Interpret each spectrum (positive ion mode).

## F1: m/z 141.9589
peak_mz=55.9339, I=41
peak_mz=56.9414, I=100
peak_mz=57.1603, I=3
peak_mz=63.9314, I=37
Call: Likely inorganic or metal-containing ion. This scan alone may not settle the call. Retention time: 0.2 min.

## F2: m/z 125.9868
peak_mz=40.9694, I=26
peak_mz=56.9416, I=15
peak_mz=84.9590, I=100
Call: Likely inorganic or metal-containing ion. This scan alone may not settle the call. Retention time: 0.5 min.

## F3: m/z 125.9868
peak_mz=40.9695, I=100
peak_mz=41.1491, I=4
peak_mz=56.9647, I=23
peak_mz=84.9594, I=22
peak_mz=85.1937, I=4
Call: Probably not a sample metabolite as such: calcium adduct ion, CaC3H4NO2+. Retention time: 0.5 min.

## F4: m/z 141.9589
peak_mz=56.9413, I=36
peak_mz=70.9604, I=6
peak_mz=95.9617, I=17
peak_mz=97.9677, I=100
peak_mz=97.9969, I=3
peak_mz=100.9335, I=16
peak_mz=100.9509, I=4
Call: Likely inorganic or metal-containing ion. Retention time: 0.7 min.

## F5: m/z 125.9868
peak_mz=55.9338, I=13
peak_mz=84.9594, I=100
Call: Likely inorganic or metal-containing ion. Retention time: 0.7 min.

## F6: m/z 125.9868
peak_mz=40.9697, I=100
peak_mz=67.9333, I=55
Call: Likely inorganic or metal-containing ion. This scan alone may not settle the call. Retention time: 0.9 min.

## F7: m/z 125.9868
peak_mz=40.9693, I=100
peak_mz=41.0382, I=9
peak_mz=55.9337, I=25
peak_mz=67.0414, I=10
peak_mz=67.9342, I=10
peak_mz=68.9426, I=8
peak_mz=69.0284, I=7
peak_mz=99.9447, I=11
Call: Likely inorganic or metal-containing ion. Retention time: 0.9 min.

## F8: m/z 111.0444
peak_mz=41.0383, I=29, id=C3H5+ (C3H2O2 lost)
peak_mz=55.0174, I=100, id=C3H3O+ (C3H4O lost)
peak_mz=55.5008, I=3
Call: Tentative composition C6H7O2+. Retention time: 1.9 min.

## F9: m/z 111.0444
peak_mz=41.0382, I=22, id=C3H5+ (C3H2O2 lost)
peak_mz=55.0174, I=100, id=C3H3O+ (C3H4O lost)
Call: Tentative composition C6H7O2+. Retention time: 1.9 min.

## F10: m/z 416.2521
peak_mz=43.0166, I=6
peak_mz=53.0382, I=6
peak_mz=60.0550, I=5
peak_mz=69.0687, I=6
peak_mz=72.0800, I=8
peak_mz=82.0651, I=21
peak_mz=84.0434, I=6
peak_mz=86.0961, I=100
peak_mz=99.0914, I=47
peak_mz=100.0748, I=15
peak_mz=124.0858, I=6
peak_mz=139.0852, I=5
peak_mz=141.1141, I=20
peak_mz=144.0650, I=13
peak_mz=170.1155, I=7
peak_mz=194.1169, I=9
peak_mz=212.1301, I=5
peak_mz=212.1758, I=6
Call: By mass alone: 144.0650 C6H10NO3+, 124.0858 C6H10N3+, 99.0914 C5H11N2+, 86.0961 C5H12N+, 84.0434 C4H6NO+, 82.0651 C5H8N+, 72.0800 C4H10N+, 53.0382 C4H5+. Formula candidates: C18H34N5O6+ 0.14. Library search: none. Retention time: 2.6 min.

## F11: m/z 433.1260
peak_mz=55.0533, I=9, id=C4H7+
peak_mz=77.0389, I=4, id=C6H5+
peak_mz=80.0490, I=6, id=C5H6N+
peak_mz=81.0337, I=5, id=C5H5O+
peak_mz=91.0525, I=4
peak_mz=92.0481, I=5
peak_mz=118.0402, I=4
peak_mz=130.0269, I=4
peak_mz=131.0364, I=4
peak_mz=148.0407, I=4
peak_mz=177.0431, I=13
peak_mz=183.0511, I=5
peak_mz=192.0658, I=100, id=C10H10NO3+
peak_mz=218.0087, I=4
peak_mz=220.0605, I=12, id=C11H10NO4+
peak_mz=233.0302, I=8
peak_mz=248.0560, I=18, id=C12H10NO5+
peak_mz=260.0864, I=4
Call: [M+H]+ of C20H20N2O9; a weak lead is Trichodermamide A, COc1ccc2cc(NC(=O)C3=NOC4C(O)C=CC(O)C4(O)C3)c(=O)oc2c1OC or something close to it. Retention time: 4.2 min.
Structure candidates for C20H20N2O9 [M+H]+, most likely first: Trichodermamide A, COc1ccc2cc(NC(=O)C3=NOC4C(O)C=CC(O)C4(O)C3)c(=O)oc2c1OC (16%); COc1ccc2cc(OC(=O)C3=NOC4C(O)C=CC(O)C4(O)C3)c(=O)[nH]c2c1OC (13%); something else (71%)

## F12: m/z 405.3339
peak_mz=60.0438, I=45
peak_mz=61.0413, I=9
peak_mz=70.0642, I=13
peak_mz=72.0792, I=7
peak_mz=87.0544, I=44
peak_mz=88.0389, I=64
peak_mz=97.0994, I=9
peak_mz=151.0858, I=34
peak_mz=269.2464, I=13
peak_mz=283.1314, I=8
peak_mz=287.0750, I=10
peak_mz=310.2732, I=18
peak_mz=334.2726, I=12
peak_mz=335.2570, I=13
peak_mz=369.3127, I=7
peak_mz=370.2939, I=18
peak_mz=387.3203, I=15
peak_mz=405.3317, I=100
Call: Precursor loses H2O to 387.3203, H2O + NH3 to 370.2939. Formula candidates: C21H45N2O5+ 0.85. The first would be C21H44N2O5 as [M+H]+. Assuming C21H45N2O5+: fragments: 387.3203 C21H43N2O4+, 370.2939 C21H40NO4+, 334.2726 C21H36NO2+, 310.2732 C19H36NO2+, 269.2464 C17H33O2+, 151.0858 C8H11N2O+, 88.0389 C3H6NO2+, 87.0544 C3H7N2O+, 70.0642 C4H8N+, 60.0438 C2H6NO+. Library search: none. Retention time: 4.4 min.

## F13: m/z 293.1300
peak_mz=57.0199, I=7
peak_mz=65.0377, I=4
peak_mz=77.0382, I=4
peak_mz=78.0462, I=2
peak_mz=81.0428, I=2
peak_mz=91.0536, I=100, id=C7H7+
peak_mz=93.0691, I=3
peak_mz=103.0532, I=9, id=C8H7+
peak_mz=104.0480, I=2
peak_mz=116.0490, I=4, id=C8H6N+
peak_mz=117.0585, I=3
peak_mz=118.0650, I=33, id=C8H8N+
peak_mz=119.0713, I=2
peak_mz=120.0805, I=12, id=C8H10N+
peak_mz=128.0494, I=3
peak_mz=145.0760, I=5, id=C9H9N2+
peak_mz=202.0753, I=2
Call: Likely formula C18H16N2O2 ([M+H]+, ion C18H17N2O2+). Retention time: 5.0 min.
Structure candidates for C18H16N2O2 [M+H]+, most likely first: 3-benzyl-6-(phenylmethylidene)piperazine-2,5-dione, O=C1NC(Cc2ccccc2)C(=O)NC1=Cc1ccccc1 (55%); something else (45%)

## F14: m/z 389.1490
peak_mz=41.0381, I=7, id=C3H5+
peak_mz=44.0491, I=26, id=C2H6N+
peak_mz=46.0278, I=7, id=CH4NO+
peak_mz=57.0688, I=9, id=C4H9+
peak_mz=60.0439, I=100, id=C2H6NO+
peak_mz=67.0539, I=22, id=C5H7+
peak_mz=69.0694, I=9, id=C5H9+
peak_mz=70.0288, I=14, id=C3H4NO+
peak_mz=87.0561, I=9
peak_mz=88.0384, I=15, id=C3H6NO2+
peak_mz=95.0847, I=29, id=C7H11+
peak_mz=105.0699, I=8, id=C8H9+
peak_mz=119.0597, I=6, id=C7H7N2+
peak_mz=134.0944, I=11, id=C7H13NNa+
peak_mz=136.0735, I=11, id=C6H11NNaO+
peak_mz=167.0683, I=15, id=C7H12NaO3+
peak_mz=229.0724, I=8, id=C14H10N2Na+
peak_mz=276.2656, I=7
Call: Likely formula C21H22N2O4 ([M+Na]+, ion C21H22N2NaO4+). This ion alone may not settle the call. Retention time: 7.9 min.

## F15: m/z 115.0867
peak_mz=42.0333, I=100, id=C2H4N+ (C3H7NO lost)
peak_mz=42.0852, I=16
peak_mz=42.1054, I=8
peak_mz=42.2985, I=15
peak_mz=56.0492, I=56, id=C3H6N+ (C2H5NO lost)
peak_mz=58.9366, I=4
Call: Tentative composition C5H11N2O+. Retention time: 11.8 min.

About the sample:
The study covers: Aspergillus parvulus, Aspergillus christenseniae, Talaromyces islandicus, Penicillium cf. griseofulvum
Instrument: 6545 Q-TOF LC/MS
Project: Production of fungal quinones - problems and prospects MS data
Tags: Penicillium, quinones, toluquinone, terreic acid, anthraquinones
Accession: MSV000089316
